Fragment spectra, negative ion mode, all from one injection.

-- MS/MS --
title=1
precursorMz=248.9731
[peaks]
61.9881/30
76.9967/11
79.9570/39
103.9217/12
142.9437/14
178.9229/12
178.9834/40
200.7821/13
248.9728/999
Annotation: Likely inorganic or metal-containing ion. Confidence 0.80. tR 14.7 min. Energy setting: 35.

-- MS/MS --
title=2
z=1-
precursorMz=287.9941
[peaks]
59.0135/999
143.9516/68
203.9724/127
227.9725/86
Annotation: Candidate ion formulas, none certain: C8H8N3O5P2- (100% of fragment height). Small ions: 59.0135 C2H3O2-. tR 14.7 min. Energy setting: 35.

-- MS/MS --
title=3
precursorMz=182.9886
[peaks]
68.9955/999 CF3- (C2HF3O2 lost)
112.9853/816 C2F3O2- (CHF3 lost)
Annotation: Composition C3HF6O2-; not identified further. A better scan would help confirm this. Confidence 0.98. tR 14.7 min. Energy setting: 35.

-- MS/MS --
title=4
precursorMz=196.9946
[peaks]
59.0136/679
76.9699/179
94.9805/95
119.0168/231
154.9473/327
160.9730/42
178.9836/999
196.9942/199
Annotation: Candidate ion formulas, none certain: C5H9O4S2- (89% of fragment height). If right, neutral C5H10O4S2, [M-H]-. Assuming C5H9O4S2-: peaks explained: 178.9836 C5H7O3S2-, 160.9730 C5H5O2S2-, 154.9473 C2H3O4S2-, 119.0168 C4H7O2S-, 94.9805 CH3O3S-, 76.9699 CHO2S-, 59.0136 C2H3O2-. Losses from the precursor: H2O to 178.9836, C3H6 to 154.9473. tR 14.7 min. Energy setting: 35.

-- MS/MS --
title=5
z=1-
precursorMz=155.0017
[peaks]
59.0136/999 C2H3O2- (CH4O3S lost)
Annotation: Best ion formula, uncertain: C3H7O5S-. The call may need more than this one scan. Confidence 0.84. tR 14.7 min. Energy setting: 35.
Ranked candidates for C3H8O5S [M-H]-: LLQ, O=S(=O)(O)CC(O)CO 45%; 2,2-dihydroxypropane-1-sulfonic acid, CC(O)(O)CS(=O)(=O)O 3%; not listed 52%

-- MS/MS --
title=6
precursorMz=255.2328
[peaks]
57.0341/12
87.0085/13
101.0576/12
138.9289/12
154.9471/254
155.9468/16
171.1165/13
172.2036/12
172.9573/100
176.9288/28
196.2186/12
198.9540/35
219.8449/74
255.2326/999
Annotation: Composition C16H31O2-; not identified further. tR 14.7 min. Energy setting: 35.

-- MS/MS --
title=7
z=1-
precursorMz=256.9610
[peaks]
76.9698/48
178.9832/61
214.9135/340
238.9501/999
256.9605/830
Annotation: Likely inorganic or metal-containing ion. Confidence 0.80. tR 14.7 min. Energy setting: 35.

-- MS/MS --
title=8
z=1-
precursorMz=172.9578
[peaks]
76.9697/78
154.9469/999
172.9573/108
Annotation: Likely inorganic or metal-containing ion. Confidence 0.80. tR 14.7 min. Energy setting: 35.

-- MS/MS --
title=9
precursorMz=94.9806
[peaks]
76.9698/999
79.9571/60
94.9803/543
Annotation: Likely inorganic or metal-containing ion. Confidence 0.80. tR 14.7 min. Energy setting: 35.

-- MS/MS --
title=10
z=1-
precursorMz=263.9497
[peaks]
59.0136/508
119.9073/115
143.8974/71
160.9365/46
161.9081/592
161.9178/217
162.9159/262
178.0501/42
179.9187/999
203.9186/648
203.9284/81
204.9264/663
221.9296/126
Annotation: Likely inorganic or metal-containing ion. Confidence 0.80. tR 14.7 min. Energy setting: 35.

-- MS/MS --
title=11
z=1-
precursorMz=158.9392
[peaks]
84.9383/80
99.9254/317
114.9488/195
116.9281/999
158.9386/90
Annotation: Likely inorganic or metal-containing ion. Confidence 0.80. tR 14.7 min. Energy setting: 35.

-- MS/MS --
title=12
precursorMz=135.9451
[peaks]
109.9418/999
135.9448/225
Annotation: Likely inorganic or metal-containing ion. Confidence 0.80. tR 14.7 min. Energy setting: 35.

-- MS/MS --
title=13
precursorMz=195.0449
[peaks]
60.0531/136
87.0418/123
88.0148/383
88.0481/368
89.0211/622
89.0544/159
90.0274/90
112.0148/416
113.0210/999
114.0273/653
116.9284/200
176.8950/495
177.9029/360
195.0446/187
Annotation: Best ion formula, uncertain: C5H11N2O4S-. The call may need more than this one scan. Much of the strong signal is not assigned to this ion. tR 14.8 min. Energy setting: 35.

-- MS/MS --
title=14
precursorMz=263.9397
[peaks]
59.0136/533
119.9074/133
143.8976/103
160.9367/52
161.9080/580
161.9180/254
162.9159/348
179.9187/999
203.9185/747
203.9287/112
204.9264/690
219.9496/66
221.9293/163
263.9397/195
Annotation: Likely inorganic or metal-containing ion. Confidence 0.80. The spectrum may be mixed. tR 14.8 min. Energy setting: 35.

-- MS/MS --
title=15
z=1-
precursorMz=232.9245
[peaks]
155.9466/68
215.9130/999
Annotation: Likely inorganic or metal-containing ion. Confidence 0.80. tR 14.8 min. Energy setting: 35.

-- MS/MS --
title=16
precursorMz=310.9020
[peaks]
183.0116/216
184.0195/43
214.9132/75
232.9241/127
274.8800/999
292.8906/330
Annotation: Losses from the precursor: H2O to 292.8906, 2 H2O to 274.8800. tR 14.8 min. Energy setting: 35.

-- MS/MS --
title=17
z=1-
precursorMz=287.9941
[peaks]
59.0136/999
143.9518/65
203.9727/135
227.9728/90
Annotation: Candidate ion formulas, none certain: C8H8N3O5P2- (100% of fragment height). Small ions: 59.0136 C2H3O2-. tR 14.8 min. Energy setting: 35.

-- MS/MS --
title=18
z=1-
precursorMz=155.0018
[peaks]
59.0135/999 C2H3O2- (CH4O3S lost)
Annotation: Best ion formula, uncertain: C3H7O5S-. The call may need more than this one scan. Confidence 0.84. tR 14.8 min. Energy setting: 35.
Ranked candidates for C3H8O5S [M-H]-: LLQ, O=S(=O)(O)CC(O)CO 45%; 2,2-dihydroxypropane-1-sulfonic acid, CC(O)(O)CS(=O)(=O)O 3%; not listed 52%

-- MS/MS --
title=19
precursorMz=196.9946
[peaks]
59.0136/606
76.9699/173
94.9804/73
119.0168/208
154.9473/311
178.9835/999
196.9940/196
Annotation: Candidate ion formulas, none certain: C5H9O4S2- (89% of fragment height). If right, neutral C5H10O4S2, [M-H]-. Assuming C5H9O4S2-: fragment formulas: 178.9835 C5H7O3S2-, 154.9473 C2H3O4S2-, 119.0168 C4H7O2S-, 94.9804 CH3O3S-, 76.9699 CHO2S-, 59.0136 C2H3O2-. Losses from the precursor: H2O to 178.9835, C3H6 to 154.9473. tR 14.8 min. Energy setting: 35.

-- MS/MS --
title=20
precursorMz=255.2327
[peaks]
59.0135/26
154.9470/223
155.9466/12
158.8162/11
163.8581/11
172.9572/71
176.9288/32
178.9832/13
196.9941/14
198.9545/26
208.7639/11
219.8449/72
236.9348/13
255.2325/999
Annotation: Composition C16H31O2-; not identified further. tR 14.8 min. Energy setting: 35.

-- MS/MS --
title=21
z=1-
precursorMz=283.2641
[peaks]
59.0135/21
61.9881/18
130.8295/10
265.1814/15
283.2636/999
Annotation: Composition C18H35O2-; not identified further. tR 14.8 min. Energy setting: 35.

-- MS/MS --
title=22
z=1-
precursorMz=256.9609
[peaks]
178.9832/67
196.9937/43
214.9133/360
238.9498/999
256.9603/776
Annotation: Likely inorganic or metal-containing ion. Confidence 0.80. tR 14.8 min. Energy setting: 35.

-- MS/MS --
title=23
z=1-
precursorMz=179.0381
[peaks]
59.0135/999 C2H3O2- (C4H8O2S lost)
Annotation: Best ion formula, uncertain: C6H11O4S-. Confidence 0.54. tR 14.8 min. Energy setting: 35.

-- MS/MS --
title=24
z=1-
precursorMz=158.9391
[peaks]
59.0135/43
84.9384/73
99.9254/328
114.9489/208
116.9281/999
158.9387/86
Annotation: Likely inorganic or metal-containing ion. Confidence 0.80. tR 14.8 min. Energy setting: 35.

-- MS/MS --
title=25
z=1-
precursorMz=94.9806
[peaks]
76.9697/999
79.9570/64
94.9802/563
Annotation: Likely inorganic or metal-containing ion. Confidence 0.80. tR 14.8 min. Energy setting: 35.

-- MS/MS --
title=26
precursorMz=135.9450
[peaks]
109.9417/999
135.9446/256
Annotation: Likely inorganic or metal-containing ion. Confidence 0.80. tR 14.8 min. Energy setting: 35.

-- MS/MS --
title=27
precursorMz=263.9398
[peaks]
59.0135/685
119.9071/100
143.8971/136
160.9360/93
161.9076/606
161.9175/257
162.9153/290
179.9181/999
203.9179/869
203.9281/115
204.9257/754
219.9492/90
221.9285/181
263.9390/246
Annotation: Likely inorganic or metal-containing ion. Confidence 0.80. The spectrum may be mixed. tR 14.8 min. Energy setting: 35.

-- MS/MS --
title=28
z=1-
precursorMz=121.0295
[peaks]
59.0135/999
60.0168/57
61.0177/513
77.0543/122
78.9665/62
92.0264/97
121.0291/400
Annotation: Likely formula C7H6O2 ([M-H]-, ion C7H5O2-). tR 14.8 min. Energy setting: 35.

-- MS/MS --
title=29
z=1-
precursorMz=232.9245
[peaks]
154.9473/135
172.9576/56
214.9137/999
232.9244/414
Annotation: Likely inorganic or metal-containing ion. Confidence 0.80. tR 14.8 min. Energy setting: 35.

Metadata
Source: Homo sapiens
Acquired on: Thermo Orbitrap Fusion Lumos Tribrid
Study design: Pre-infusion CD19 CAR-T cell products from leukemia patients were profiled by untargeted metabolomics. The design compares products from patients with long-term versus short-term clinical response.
Clinical group: leukemia
Material: pre-infusion CD19 CAR-T cells
Method: HILIC negative mode
Run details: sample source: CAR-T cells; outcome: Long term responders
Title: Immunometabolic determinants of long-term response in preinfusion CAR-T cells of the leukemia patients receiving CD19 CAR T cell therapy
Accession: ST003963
